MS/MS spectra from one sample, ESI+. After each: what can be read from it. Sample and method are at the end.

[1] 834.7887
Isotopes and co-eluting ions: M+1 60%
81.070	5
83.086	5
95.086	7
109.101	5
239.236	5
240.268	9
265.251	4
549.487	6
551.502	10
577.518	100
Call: Ion formula probably C53H104NO5+. tR 17.9 min. CE 25.
Annotated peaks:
  81.070 C6H9+
  83.086 C6H11+
  95.086 C7H11+
  109.101 C8H13+
  239.236 C16H31O+
  240.268 C16H34N+
  549.487 C35H65O4+
  551.502 C35H67O4+
  577.518 C37H69O4+

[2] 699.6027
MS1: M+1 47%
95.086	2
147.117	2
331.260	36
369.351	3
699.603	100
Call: Likely the lipid CE 20:2 (C47H80O2, [M+Na]+). tR 17.9 min. CE 25.
Annotated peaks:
  95.086 C7H11+
  147.117 C11H15+
  331.260 C20H36NaO2+
  369.351 C27H45+
  699.603 C47H80NaO2+ precursor

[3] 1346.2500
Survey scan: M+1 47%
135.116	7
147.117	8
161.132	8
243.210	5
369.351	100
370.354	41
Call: Fragments with one fitting formula: 161.132 C12H17+, 147.117 C11H15+, 135.116 C10H15+. tR 17.8 min. CE 25.

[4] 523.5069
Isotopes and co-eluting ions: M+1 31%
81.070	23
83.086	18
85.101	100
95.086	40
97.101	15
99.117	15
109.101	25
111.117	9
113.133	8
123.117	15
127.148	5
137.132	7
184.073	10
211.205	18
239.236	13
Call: Ion formula probably C34H67O3+. tR 17.9 min. CE 25.
Annotated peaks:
  81.070 C6H9+
  83.086 C6H11+
  85.101 C6H13+
  95.086 C7H11+
  97.101 C7H13+
  99.117 C7H15+
  109.101 C8H13+
  111.117 C8H15+
  113.133 C8H17+
  123.117 C9H15+
  127.148 C9H19+
  137.132 C10H17+
  239.236 C16H31O+

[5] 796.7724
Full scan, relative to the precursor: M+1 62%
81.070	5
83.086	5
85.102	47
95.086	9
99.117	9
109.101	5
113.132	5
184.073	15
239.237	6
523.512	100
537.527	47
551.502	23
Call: Ion formula C50H102NO5+; adduct and structure open. tR 17.9 min. CE 25.

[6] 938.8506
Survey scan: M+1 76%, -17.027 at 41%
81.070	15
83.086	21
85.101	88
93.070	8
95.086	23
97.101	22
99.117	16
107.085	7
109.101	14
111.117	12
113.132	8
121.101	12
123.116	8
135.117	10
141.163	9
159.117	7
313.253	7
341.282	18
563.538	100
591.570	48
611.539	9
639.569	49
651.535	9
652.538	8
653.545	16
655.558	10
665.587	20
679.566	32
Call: Ion formula probably C61H112NO5+. tR 17.9 min. CE 25.
Annotated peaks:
  81.070 C6H9+
  83.086 C6H11+
  85.101 C6H13+
  93.070 C7H9+
  95.086 C7H11+
  97.101 C7H13+
  99.117 C7H15+
  107.085 C8H11+
  109.101 C8H13+
  111.117 C8H15+
  113.132 C8H17+
  121.101 C9H13+
  123.116 C9H15+
  135.117 C10H15+
  141.163 C10H21+
  159.117 C12H15+
  313.253 C22H33O+
  563.538 C37H71O3+
  591.570 C39H75O3+
  611.539 C41H71O3+
  639.569 C43H75O3+
  665.587 C45H77O3+

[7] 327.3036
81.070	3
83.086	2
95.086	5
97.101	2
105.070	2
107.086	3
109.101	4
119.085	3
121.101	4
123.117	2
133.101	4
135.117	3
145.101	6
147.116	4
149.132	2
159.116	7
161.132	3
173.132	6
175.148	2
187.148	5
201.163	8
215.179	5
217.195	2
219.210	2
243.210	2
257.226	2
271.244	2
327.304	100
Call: Ion formula probably C24H39+. tR 17.9 min. CE 25.
Annotated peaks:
  81.070 C6H9+
  83.086 C6H11+
  95.086 C7H11+
  97.101 C7H13+
  105.070 C8H9+
  107.086 C8H11+
  109.101 C8H13+
  119.085 C9H11+
  121.101 C9H13+
  123.117 C9H15+
  133.101 C10H13+ loss of C14H26
  135.117 C10H15+ loss of C14H24
  145.101 C11H13+ loss of C13H26
  147.116 C11H15+ loss of C13H24
  149.132 C11H17+ loss of C13H22
  159.116 C12H15+ loss of C12H24
  161.132 C12H17+ loss of C12H22
  173.132 C13H17+ loss of C11H22
  175.148 C13H19+ loss of C11H20
  187.148 C14H19+ loss of C10H20
  201.163 C15H21+ loss of C9H18
  215.179 C16H23+ loss of C8H16
  217.195 C16H25+ loss of C8H14
  219.210 C16H27+ loss of C8H12
  243.210 C18H27+ loss of C6H12
  257.226 C19H29+ loss of C5H10
  327.304 C24H39+ precursor

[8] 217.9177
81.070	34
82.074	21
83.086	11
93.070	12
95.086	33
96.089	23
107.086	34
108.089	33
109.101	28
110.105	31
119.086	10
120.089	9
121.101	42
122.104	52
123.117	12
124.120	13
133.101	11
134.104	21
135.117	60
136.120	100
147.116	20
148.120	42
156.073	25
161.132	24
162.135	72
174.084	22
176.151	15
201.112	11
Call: No annotation. tR 17.9 min. CE 25.

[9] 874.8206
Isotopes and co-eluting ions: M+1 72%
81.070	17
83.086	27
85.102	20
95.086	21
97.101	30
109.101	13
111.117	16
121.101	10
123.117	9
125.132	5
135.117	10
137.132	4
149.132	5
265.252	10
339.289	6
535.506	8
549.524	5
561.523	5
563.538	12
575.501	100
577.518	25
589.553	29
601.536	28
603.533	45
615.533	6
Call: Ion formula probably C56H108NO5+. This scan alone may not settle the call. tR 17.9 min. CE 25.
Annotated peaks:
  81.070 C6H9+
  83.086 C6H11+
  85.102 C6H13+
  95.086 C7H11+
  97.101 C7H13+
  109.101 C8H13+
  111.117 C8H15+
  121.101 C9H13+
  123.117 C9H15+
  125.132 C9H17+
  135.117 C10H15+
  137.132 C10H17+
  149.132 C11H17+
  265.252 C18H33O+
  339.289 C21H39O3+
  549.524 C36H69O3+
  561.523 C37H69O3+
  563.538 C37H71O3+
  577.518 C37H69O4+
  603.533 C39H71O4+

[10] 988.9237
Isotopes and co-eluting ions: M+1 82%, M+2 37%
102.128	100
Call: Ion formula probably C63H122NO6+. tR 17.8 min. CE 25.

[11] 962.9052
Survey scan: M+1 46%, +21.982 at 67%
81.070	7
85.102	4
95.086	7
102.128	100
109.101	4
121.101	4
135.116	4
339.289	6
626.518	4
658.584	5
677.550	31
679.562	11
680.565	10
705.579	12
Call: Ion formula probably C61H120NO6+. tR 17.9 min. CE 25.
Annotated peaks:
  81.070 C6H9+
  85.102 C6H13+
  95.086 C7H11+
  109.101 C8H13+
  121.101 C9H13+
  135.116 C10H15+
  339.289 C21H39O3+

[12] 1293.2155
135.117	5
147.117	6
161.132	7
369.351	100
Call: Fragments with one fitting formula: 161.132 C12H17+, 147.117 C11H15+, 135.117 C10H15+. tR 17.8 min. CE 25.

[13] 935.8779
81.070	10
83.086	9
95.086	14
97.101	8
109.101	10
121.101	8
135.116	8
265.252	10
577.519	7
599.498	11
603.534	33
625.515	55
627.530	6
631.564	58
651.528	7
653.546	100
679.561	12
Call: Fragments with one fitting formula: 135.116 C10H15+, 121.101 C9H13+, 109.101 C8H13+, 97.101 C7H13+, 95.086 C7H11+, 83.086 C6H11+, 81.070 C6H9+. The spectrum may be mixed. tR 17.9 min. CE 25.

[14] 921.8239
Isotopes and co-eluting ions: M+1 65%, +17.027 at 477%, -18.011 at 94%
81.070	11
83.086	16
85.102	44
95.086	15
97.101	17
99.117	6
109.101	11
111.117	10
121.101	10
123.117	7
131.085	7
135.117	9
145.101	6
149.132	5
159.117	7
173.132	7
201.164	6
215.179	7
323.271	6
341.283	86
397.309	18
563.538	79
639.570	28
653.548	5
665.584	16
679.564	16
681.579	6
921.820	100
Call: Fragments with one fitting formula: 173.132 C13H17+, 159.117 C12H15+, 149.132 C11H17+, 145.101 C11H13+, 135.117 C10H15+, 131.085 C10H11+, 123.117 C9H15+, 121.101 C9H13+, 111.117 C8H15+, 109.101 C8H13+, 99.117 C7H15+, 97.101 C7H13+, 95.086 C7H11+, 85.102 C6H13+, 83.086 C6H11+, 81.070 C6H9+. tR 17.9 min. CE 25.

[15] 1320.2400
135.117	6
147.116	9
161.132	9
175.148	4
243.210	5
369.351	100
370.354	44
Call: Fragments with one fitting formula: 161.132 C12H17+, 147.116 C11H15+, 135.117 C10H15+. tR 17.9 min. CE 25.

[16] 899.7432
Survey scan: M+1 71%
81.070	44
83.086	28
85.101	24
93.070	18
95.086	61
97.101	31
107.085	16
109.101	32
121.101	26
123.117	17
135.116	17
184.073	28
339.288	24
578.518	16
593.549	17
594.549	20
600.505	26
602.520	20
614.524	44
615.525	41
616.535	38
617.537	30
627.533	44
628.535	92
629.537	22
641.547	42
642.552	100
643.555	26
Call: Ion formula C55H104KO6+; adduct and structure open. This ion alone may not settle the call. tR 17.9 min. CE 25.

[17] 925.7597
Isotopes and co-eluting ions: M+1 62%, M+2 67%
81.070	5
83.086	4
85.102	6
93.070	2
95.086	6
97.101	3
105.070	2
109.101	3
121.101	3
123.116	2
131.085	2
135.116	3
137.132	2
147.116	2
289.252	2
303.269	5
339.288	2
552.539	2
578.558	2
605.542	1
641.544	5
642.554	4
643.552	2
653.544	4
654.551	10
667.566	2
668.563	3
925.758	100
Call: Ion formula C57H106KO6+; adduct and structure open. Likely class: Glycerolipids. This ion alone may not settle the call. tR 17.8 min. CE 25.
Annotated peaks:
  81.070 C6H9+
  83.086 C6H11+
  85.102 C6H13+
  93.070 C7H9+
  95.086 C7H11+
  97.101 C7H13+
  105.070 C8H9+
  109.101 C8H13+
  121.101 C9H13+
  123.116 C9H15+
  131.085 C10H11+
  135.116 C10H15+
  137.132 C10H17+
  289.252 C20H33O+
  303.269 C21H35O+
  605.542 C41H74K+
  667.566 C39H80KO5+
  925.758 C57H106KO6+ precursor

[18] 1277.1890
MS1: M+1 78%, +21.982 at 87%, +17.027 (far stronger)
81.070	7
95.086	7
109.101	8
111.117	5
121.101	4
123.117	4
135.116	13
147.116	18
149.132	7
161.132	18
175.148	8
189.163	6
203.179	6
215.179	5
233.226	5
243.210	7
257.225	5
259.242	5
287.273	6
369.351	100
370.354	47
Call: Fragments with one fitting formula: 161.132 C12H17+, 147.116 C11H15+, 135.116 C10H15+, 111.117 C8H15+, 109.101 C8H13+, 95.086 C7H11+, 81.070 C6H9+. tR 17.9 min. CE 25.

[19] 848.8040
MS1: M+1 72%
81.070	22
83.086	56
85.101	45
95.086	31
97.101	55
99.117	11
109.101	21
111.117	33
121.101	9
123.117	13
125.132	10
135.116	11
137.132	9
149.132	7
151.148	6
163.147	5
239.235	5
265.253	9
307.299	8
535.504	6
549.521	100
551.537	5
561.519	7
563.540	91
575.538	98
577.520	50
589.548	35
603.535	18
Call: Ion formula probably C54H106NO5+. tR 17.8 min. CE 25.
Annotated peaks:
  81.070 C6H9+
  83.086 C6H11+
  85.101 C6H13+
  95.086 C7H11+
  97.101 C7H13+
  99.117 C7H15+
  109.101 C8H13+
  111.117 C8H15+
  121.101 C9H13+
  123.117 C9H15+
  125.132 C9H17+
  135.116 C10H15+
  137.132 C10H17+
  149.132 C11H17+
  151.148 C11H19+
  163.147 C12H19+
  265.253 C18H33O+
  307.299 C21H39O+
  563.540 C37H71O3+
  575.538 C38H71O3+
  577.520 C37H69O4+

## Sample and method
Species: Homo sapiens
Mass spectrometer: ABI Sciex 6600 TripleTOF
Strain: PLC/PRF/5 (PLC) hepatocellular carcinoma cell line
Material: Cultured cells
Genotype: wild type
Sample: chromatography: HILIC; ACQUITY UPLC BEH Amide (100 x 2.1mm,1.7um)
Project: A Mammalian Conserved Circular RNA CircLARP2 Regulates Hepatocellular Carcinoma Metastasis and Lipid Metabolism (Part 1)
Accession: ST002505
